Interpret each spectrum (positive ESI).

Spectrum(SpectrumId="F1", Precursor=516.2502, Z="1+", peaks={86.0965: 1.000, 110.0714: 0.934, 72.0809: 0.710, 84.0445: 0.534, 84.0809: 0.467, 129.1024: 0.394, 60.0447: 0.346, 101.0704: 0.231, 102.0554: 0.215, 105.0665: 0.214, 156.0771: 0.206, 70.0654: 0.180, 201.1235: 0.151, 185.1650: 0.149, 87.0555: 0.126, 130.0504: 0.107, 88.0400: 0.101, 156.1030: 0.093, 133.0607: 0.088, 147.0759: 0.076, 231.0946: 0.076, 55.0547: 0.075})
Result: By mass alone: 156.0771 C6H10N3O2+, 130.0504 C5H8NO3+, 129.1024 C6H13N2O+, 110.0714 C5H8N3+, 105.0665 C3H9N2O2+, 102.0554 C4H8NO2+, 88.0400 C3H6NO2+, 87.0555 C3H7N2O+, 86.0965 C5H12N+, 84.0809 C5H10N+, 84.0445 C4H6NO+, 72.0809 C4H10N+, 70.0654 C4H8N+, 60.0447 C2H6NO+, 55.0547 C4H7+. Often a marker: 110.0714 (histidine immonium), 86.0965 (leucine or isoleucine immonium), 84.0809 (lysine or pipecolate immonium); isomers are possible. The spectrum may be mixed. Elutes at 345 s. CE 32.

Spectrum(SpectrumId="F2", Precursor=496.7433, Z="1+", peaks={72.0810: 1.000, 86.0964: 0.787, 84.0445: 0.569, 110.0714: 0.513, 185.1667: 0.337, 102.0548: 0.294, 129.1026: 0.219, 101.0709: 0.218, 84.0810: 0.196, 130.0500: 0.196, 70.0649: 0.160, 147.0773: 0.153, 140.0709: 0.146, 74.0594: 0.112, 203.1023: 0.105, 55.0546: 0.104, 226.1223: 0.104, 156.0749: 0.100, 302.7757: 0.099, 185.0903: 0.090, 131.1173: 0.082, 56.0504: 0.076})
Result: By mass alone: 140.0709 C7H10NO2+, 130.0500 C5H8NO3+, 129.1026 C6H13N2O+, 110.0714 C5H8N3+, 102.0548 C4H8NO2+, 101.0709 C4H9N2O+, 86.0964 C5H12N+, 84.0810 C5H10N+, 84.0445 C4H6NO+, 72.0810 C4H10N+, 70.0649 C4H8N+, 55.0546 C4H7+. Often a marker: 110.0714 (histidine immonium), 86.0964 (leucine or isoleucine immonium), 84.0810 (lysine or pipecolate immonium); isomers are possible. The spectrum may be mixed. Elutes at 340 s. CE 32.

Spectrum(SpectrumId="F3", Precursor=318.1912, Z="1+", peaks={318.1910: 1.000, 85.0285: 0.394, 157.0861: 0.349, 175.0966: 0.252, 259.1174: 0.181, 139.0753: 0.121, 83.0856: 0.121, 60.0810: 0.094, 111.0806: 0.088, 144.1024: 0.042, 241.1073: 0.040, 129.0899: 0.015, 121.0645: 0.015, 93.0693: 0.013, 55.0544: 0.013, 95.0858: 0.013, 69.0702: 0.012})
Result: A weak lead: CAR 8:1;O2, C15H27NO6, [M+H]+. Elutes at 339 s. CE 32.
Peak formulas, by exact mass: 60.0810 C3H10N+ | 83.0856 C6H11+ | 85.0285 C4H5O2+ | 111.0806 C7H11O+ | 139.0753 C8H11O2+ | 144.1024 C7H14NO2+ | 157.0861 C8H13O3+ | 175.0966 C8H15O4+ | 241.1073 C12H17O5+ | 259.1174 C12H19O6+ | 318.1910 C15H28NO6+ precursor

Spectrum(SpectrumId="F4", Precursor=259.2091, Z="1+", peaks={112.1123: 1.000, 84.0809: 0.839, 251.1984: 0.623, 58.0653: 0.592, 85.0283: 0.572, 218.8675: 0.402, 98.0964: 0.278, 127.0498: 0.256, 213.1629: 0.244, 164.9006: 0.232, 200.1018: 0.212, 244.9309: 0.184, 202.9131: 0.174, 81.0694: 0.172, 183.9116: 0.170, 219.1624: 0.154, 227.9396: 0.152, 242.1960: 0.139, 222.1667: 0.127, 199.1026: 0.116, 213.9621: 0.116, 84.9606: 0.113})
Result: By mass alone: 58.0653 C3H8N+. Elutes at 339 s. CE 32.

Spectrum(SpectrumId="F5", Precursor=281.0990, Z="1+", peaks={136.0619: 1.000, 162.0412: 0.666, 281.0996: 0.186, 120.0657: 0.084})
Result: [M+H]+ of C10H12N6O4; best candidate, uncertain: 3-hydroxy-2-(7H-purin-6-ylcarbamoylamino)butanoic acid, CC(O)C(NC(=O)Nc1ncnc2nc[nH]c12)C(=O)O. Elutes at 344 s. CE 32.
Peak formulas, by exact mass: 120.0657 C4H10NO3+ | 136.0619 C5H6N5+ | 162.0412 C6H4N5O+ | 281.0996 C10H13N6O4+ precursor
Chance of each structure for C10H12N6O4 [M+H]+: 0.66 3-hydroxy-2-(7H-purin-6-ylcarbamoylamino)butanoic acid, CC(O)C(NC(=O)Nc1ncnc2nc[nH]c12)C(=O)O | 0.34 other

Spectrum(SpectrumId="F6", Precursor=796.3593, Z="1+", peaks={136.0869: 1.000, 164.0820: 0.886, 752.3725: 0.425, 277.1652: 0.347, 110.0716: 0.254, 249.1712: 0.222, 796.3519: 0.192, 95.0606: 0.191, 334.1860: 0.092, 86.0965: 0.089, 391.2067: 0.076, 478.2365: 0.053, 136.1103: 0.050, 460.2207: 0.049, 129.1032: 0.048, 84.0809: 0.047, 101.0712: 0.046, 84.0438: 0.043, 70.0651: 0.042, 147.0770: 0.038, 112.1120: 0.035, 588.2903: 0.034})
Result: By mass alone: 136.0869 C7H10N3+, 110.0716 C5H8N3+, 95.0606 C5H7N2+, 86.0965 C5H12N+. Often a marker: 110.0716 (histidine immonium); isomers are possible. Elutes at 344 s. CE 32.

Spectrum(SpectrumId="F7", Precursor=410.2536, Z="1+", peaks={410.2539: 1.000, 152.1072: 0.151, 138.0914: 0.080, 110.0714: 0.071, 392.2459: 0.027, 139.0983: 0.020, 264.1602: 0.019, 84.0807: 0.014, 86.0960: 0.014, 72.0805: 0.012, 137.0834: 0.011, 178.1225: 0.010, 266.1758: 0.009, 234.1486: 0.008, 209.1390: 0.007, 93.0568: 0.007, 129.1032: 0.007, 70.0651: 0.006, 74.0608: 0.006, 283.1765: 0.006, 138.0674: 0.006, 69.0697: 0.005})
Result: Tentative composition C22H36NO6+. Elutes at 341 s. CE 32.
Peak formulas, by exact mass: 70.0651 C4H8N+ | 72.0805 C4H10N+ | 74.0608 C3H8NO+ | 84.0807 C5H10N+ | 86.0960 C5H12N+ | 138.0914 C8H12NO+ | 152.1072 C9H14NO+ | 178.1225 C11H16NO+ | 209.1390 C9H21O5+ | 234.1486 C14H20NO2+ | 264.1602 C15H22NO3+ | 266.1758 C15H24NO3+ | 410.2539 C22H36NO6+ precursor

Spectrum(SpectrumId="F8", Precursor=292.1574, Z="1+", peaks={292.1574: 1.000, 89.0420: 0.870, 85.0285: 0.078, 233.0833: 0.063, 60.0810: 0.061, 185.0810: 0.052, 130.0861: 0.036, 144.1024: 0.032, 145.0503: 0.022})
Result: Tentative composition C13H26NO4S+. This scan alone may not settle the call. Elutes at 343 s. CE 32.
Peak formulas, by exact mass: 60.0810 C3H10N+ | 85.0285 C4H5O2+ | 89.0420 C4H9S+ | 130.0861 C6H12NO2+ | 185.0810 C9H13O4+ | 292.1574 C13H26NO4S+ precursor

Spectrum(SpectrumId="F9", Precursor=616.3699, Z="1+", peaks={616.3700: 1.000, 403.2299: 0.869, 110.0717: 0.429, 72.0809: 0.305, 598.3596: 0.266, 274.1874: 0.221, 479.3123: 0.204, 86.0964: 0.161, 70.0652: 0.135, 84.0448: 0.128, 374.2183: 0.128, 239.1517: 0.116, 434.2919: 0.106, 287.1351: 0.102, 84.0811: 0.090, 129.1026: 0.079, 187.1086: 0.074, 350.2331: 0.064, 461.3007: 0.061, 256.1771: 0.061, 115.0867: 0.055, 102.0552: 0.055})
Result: Neutral losses: H2O to 598.3596. By mass alone: 129.1026 C6H13N2O+, 115.0867 C5H11N2O+, 110.0717 C5H8N3+, 102.0552 C4H8NO2+, 86.0964 C5H12N+, 84.0811 C5H10N+, 84.0448 C4H6NO+, 72.0809 C4H10N+, 70.0652 C4H8N+. Often a marker: 110.0717 (histidine immonium), 86.0964 (leucine or isoleucine immonium), 70.0652 (proline immonium); isomers are possible. The spectrum may be mixed. Elutes at 345 s. CE 32.

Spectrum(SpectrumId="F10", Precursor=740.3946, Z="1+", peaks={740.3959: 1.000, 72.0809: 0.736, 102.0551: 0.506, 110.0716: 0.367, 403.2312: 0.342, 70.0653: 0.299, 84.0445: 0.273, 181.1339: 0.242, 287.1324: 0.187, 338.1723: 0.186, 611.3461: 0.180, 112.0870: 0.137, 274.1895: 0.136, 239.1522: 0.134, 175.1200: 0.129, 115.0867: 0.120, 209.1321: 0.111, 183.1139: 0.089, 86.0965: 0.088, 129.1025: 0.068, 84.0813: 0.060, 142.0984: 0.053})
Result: By mass alone: 129.1025 C6H13N2O+, 115.0867 C5H11N2O+, 112.0870 C5H10N3+, 110.0716 C5H8N3+, 102.0551 C4H8NO2+, 86.0965 C5H12N+, 84.0813 C5H10N+, 84.0445 C4H6NO+, 72.0809 C4H10N+, 70.0653 C4H8N+. Often a marker: 110.0716 (histidine immonium), 84.0445 (glutamate or glutamine fragment), 70.0653 (proline immonium); isomers are possible. Elutes at 339 s. CE 32.

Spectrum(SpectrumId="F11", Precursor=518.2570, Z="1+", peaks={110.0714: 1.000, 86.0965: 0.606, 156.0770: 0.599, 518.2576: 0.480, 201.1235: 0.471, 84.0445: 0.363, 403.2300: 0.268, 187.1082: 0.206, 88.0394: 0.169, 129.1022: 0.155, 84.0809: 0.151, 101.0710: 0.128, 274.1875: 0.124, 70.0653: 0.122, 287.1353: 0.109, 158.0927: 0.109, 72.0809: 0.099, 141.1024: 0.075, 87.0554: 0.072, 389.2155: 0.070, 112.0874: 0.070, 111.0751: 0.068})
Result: By mass alone: 158.0927 C6H12N3O2+, 156.0770 C6H10N3O2+, 141.1024 C7H13N2O+, 129.1022 C6H13N2O+, 112.0874 C5H10N3+, 110.0714 C5H8N3+, 101.0710 C4H9N2O+, 88.0394 C3H6NO2+, 87.0554 C3H7N2O+, 86.0965 C5H12N+, 84.0809 C5H10N+, 84.0445 C4H6NO+, 72.0809 C4H10N+, 70.0653 C4H8N+. Often a marker: 110.0714 (histidine immonium), 86.0965 (leucine or isoleucine immonium), 84.0809 (lysine or pipecolate immonium); isomers are possible. Tentative formulas, best first: C20H36N7O9+ 0.09. The spectrum may be mixed. Elutes at 344 s. CE 32.

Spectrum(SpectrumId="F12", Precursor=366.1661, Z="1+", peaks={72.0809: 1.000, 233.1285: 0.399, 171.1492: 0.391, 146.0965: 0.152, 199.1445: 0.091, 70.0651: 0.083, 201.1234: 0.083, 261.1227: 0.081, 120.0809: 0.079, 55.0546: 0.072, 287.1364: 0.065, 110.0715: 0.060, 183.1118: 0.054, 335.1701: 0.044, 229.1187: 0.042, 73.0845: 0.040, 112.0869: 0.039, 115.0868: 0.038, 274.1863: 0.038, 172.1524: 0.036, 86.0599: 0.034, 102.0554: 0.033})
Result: C17H24N3O6+; most likely C17H23N3O6 as [M+H]+. No structure assigned. This scan alone may not settle the call. Elutes at 337 s. CE 32.
Peak formulas, by exact mass: 55.0546 C4H7+ | 70.0651 C4H8N+ | 72.0809 C4H10N+ | 110.0715 C5H8N3+ | 120.0809 C8H10N+ | 146.0965 C10H12N+ | 171.1492 C9H19N2O+ | 199.1445 C10H19N2O2+ | 201.1234 C9H17N2O3+ | 229.1187 C10H17N2O4+ | 233.1285 C13H17N2O2+ | 261.1227 C14H17N2O3+

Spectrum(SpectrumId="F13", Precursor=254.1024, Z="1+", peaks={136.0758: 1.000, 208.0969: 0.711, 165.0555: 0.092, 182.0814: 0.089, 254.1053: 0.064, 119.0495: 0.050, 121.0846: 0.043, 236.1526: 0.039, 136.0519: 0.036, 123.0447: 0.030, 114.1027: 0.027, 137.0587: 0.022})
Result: [M+H]+ of C12H15NO5, probably N-Lactoyl-tyrosine (N-Lac-Tyr), CC(O)C(=O)NC(Cc1ccc(O)cc1)C(=O)O. Likely class: Carboxylic acids and derivatives. Elutes at 340 s. CE 32.
Peak formulas, by exact mass: 119.0495 C8H7O+ | 136.0758 C8H10NO+ tyrosine immonium | 165.0555 C9H9O3+ | 182.0814 C9H12NO3+ | 208.0969 C11H14NO3+ | 254.1053 C12H16NO5+ precursor
Chance of each structure for C12H15NO5 [M+H]+: 0.89 N-Lactoyl-tyrosine (N-Lac-Tyr), CC(O)C(=O)NC(Cc1ccc(O)cc1)C(=O)O | 0.11 other

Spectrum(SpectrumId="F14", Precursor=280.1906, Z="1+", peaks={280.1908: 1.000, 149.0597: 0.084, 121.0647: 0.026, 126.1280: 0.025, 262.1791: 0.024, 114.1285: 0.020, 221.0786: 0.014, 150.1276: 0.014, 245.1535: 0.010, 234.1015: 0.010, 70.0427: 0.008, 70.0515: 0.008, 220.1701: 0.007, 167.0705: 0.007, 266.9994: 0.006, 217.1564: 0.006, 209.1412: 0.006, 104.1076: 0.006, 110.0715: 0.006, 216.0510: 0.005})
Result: Tentative composition C16H26NO3+. Elutes at 335 s. CE 32.
Peak formulas, by exact mass: 104.1076 C5H14NO+ | 114.1285 C7H16N+ | 121.0647 C8H9O+ | 126.1280 C8H16N+ | 149.0597 C9H9O2+ | 150.1276 C10H16N+ | 167.0705 C9H11O3+ | 220.1701 C14H22NO+ | 245.1535 C16H21O2+ | 280.1908 C16H26NO3+ precursor

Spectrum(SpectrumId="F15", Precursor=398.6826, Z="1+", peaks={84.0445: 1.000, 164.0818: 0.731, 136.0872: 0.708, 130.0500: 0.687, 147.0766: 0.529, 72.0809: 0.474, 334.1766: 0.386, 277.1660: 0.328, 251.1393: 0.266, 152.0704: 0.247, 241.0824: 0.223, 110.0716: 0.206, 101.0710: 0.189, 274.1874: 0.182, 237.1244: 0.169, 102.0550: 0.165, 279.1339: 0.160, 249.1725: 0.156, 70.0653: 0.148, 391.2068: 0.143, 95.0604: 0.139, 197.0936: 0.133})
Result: By mass alone: 152.0704 C8H10NO2+, 147.0766 C5H11N2O3+, 136.0872 C7H10N3+, 130.0500 C5H8NO3+, 110.0716 C5H8N3+, 102.0550 C4H8NO2+, 101.0710 C4H9N2O+, 95.0604 C5H7N2+, 84.0445 C4H6NO+, 72.0809 C4H10N+, 70.0653 C4H8N+. Often a marker: 110.0716 (histidine immonium), 84.0445 (glutamate or glutamine fragment); isomers are possible. Elutes at 343 s. CE 32.

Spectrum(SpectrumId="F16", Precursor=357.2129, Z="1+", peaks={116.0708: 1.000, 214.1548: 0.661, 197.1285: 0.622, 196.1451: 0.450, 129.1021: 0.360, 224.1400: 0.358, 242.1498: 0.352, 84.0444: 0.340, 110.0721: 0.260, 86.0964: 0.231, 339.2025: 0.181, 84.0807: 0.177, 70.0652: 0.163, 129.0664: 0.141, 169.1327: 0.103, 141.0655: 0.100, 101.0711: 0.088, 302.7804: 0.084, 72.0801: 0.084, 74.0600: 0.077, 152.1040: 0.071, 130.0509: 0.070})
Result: Neutral losses: H2O to 339.2025. By mass alone: 141.0655 C6H9N2O2+, 129.1021 C6H13N2O+, 129.0664 C5H9N2O2+, 116.0708 C5H10NO2+, 101.0711 C4H9N2O+, 86.0964 C5H12N+, 84.0807 C5H10N+, 84.0444 C4H6NO+, 74.0600 C3H8NO+, 70.0652 C4H8N+. Often a marker: 86.0964 (leucine or isoleucine immonium), 84.0807 (lysine or pipecolate immonium), 84.0444 (glutamate or glutamine fragment); isomers are possible. Elutes at 346 s. CE 32.

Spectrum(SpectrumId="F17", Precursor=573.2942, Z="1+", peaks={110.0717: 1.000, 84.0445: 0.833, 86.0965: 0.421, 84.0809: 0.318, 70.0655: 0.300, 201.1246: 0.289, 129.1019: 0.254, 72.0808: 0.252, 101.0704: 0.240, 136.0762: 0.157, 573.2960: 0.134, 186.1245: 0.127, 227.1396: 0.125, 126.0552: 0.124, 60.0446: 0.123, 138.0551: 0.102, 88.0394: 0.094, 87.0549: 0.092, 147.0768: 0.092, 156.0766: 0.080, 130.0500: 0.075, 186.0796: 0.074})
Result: By mass alone: 156.0766 C6H10N3O2+, 147.0768 C5H11N2O3+, 138.0551 C7H8NO2+, 136.0762 C8H10NO+, 130.0500 C5H8NO3+, 126.0552 C6H8NO2+, 110.0717 C5H8N3+, 88.0394 C3H6NO2+, 87.0549 C3H7N2O+, 86.0965 C5H12N+, 84.0809 C5H10N+, 84.0445 C4H6NO+, 72.0808 C4H10N+, 70.0655 C4H8N+, 60.0446 C2H6NO+. Often a marker: 136.0762 (tyrosine immonium), 110.0717 (histidine immonium), 86.0965 (leucine or isoleucine immonium); isomers are possible. Elutes at 336 s. CE 32.

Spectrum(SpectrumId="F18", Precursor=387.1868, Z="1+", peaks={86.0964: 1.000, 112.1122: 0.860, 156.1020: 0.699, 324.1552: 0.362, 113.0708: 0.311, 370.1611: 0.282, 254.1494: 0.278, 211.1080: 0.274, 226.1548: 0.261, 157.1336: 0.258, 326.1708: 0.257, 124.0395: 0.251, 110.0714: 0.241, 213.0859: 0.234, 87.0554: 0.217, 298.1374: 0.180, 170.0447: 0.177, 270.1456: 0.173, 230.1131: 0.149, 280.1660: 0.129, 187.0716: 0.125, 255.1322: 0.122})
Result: Tentative composition C16H27N4O7+. Elutes at 346 s. CE 32.
Peak formulas, by exact mass: 86.0964 C5H12N+ | 87.0554 C3H7N2O+ | 110.0714 C5H8N3+ | 112.1122 C7H14N+ | 113.0708 C5H9N2O+ | 124.0395 C6H6NO2+ | 156.1020 C8H14NO2+ | 157.1336 C8H17N2O+ | 170.0447 C7H8NO4+ | 187.0716 C7H11N2O4+ | 211.1080 C10H15N2O3+ | 226.1548 C11H20N3O2+ | 230.1131 C9H16N3O4+ | 254.1494 C12H20N3O3+ | 270.1456 C12H20N3O4+ | 280.1660 C14H22N3O3+ | 324.1552 C15H22N3O5+ | 326.1708 C15H24N3O5+ | 370.1611 C16H24N3O7+

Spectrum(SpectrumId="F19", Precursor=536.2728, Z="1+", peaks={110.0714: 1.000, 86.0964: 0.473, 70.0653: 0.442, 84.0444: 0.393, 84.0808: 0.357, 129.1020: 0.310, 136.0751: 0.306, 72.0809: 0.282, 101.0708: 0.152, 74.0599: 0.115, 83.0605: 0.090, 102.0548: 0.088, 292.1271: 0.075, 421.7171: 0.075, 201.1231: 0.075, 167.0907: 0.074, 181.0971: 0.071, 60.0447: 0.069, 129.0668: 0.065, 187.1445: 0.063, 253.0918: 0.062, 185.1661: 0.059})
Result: By mass alone: 129.1020 C6H13N2O+, 110.0714 C5H8N3+, 102.0548 C4H8NO2+, 101.0708 C4H9N2O+, 86.0964 C5H12N+, 84.0808 C5H10N+, 84.0444 C4H6NO+, 83.0605 C4H7N2+, 74.0599 C3H8NO+, 72.0809 C4H10N+, 70.0653 C4H8N+, 60.0447 C2H6NO+. Often a marker: 110.0714 (histidine immonium), 86.0964 (leucine or isoleucine immonium), 84.0808 (lysine or pipecolate immonium); isomers are possible. The spectrum may be mixed. Elutes at 336 s. CE 32.

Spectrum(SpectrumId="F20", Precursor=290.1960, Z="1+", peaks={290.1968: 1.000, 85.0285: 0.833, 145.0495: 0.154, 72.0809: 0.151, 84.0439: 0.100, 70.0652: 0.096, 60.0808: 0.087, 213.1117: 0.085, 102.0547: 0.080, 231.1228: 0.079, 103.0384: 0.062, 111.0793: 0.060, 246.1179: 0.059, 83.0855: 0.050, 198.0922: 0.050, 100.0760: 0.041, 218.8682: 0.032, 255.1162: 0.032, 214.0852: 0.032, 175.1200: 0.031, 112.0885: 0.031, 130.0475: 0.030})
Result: A weak lead: CAR 7:0;O, C14H27NO5, [M+H]+. The spectrum may be mixed. Elutes at 346 s. CE 32.
Peak formulas, by exact mass: 60.0808 C3H10N+ | 70.0652 C4H8N+ | 72.0809 C4H10N+ | 83.0855 C6H11+ | 84.0439 C4H6NO+ | 85.0285 C4H5O2+ | 100.0760 C5H10NO+ | 102.0547 C4H8NO2+ | 103.0384 C4H7O3+ | 145.0495 C6H9O4+ | 213.1117 C11H17O4+ | 231.1228 C11H19O5+ | 290.1968 C14H28NO5+ precursor

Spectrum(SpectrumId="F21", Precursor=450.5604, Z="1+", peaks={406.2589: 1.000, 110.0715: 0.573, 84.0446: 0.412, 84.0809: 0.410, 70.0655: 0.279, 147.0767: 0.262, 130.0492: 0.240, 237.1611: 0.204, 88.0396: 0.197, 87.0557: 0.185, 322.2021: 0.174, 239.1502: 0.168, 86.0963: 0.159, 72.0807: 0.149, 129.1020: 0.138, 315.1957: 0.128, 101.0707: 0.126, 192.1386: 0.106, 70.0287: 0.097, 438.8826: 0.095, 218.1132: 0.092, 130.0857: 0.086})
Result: By mass alone: 147.0767 C5H11N2O3+, 129.1020 C6H13N2O+, 110.0715 C5H8N3+, 101.0707 C4H9N2O+, 88.0396 C3H6NO2+, 87.0557 C3H7N2O+, 86.0963 C5H12N+, 84.0809 C5H10N+, 84.0446 C4H6NO+, 72.0807 C4H10N+, 70.0655 C4H8N+, 70.0287 C3H4NO+. Often a marker: 110.0715 (histidine immonium), 86.0963 (leucine or isoleucine immonium), 84.0809 (lysine or pipecolate immonium); isomers are possible. The spectrum may be mixed. Elutes at 335 s. CE 32.

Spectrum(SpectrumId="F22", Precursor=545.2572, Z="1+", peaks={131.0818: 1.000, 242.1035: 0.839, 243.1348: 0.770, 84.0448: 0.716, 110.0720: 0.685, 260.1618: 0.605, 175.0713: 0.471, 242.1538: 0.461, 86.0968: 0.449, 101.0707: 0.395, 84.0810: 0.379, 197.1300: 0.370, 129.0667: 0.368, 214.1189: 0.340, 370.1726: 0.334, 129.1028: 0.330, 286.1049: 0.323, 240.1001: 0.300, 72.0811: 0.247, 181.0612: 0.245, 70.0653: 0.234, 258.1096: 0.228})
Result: By mass alone: 131.0818 C5H11N2O2+, 129.1028 C6H13N2O+, 101.0707 C4H9N2O+, 86.0968 C5H12N+, 84.0810 C5H10N+, 84.0448 C4H6NO+, 72.0811 C4H10N+, 70.0653 C4H8N+. Often a marker: 86.0968 (leucine or isoleucine immonium), 84.0810 (lysine or pipecolate immonium), 84.0448 (glutamate or glutamine fragment); isomers are possible. Elutes at 337 s. CE 32.

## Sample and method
Organism: Homo sapiens
MS platform: Thermo Q Exactive HF-X Orbitrap
Preparation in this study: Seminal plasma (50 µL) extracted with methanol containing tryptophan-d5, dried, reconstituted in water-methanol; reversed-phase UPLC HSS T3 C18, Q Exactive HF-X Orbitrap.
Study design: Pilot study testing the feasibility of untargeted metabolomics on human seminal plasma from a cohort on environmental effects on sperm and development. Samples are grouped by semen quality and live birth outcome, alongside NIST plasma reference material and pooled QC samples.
This injection: clinical group: low semen quality; material: seminal plasma; birth outcome: Not-live birth
Project: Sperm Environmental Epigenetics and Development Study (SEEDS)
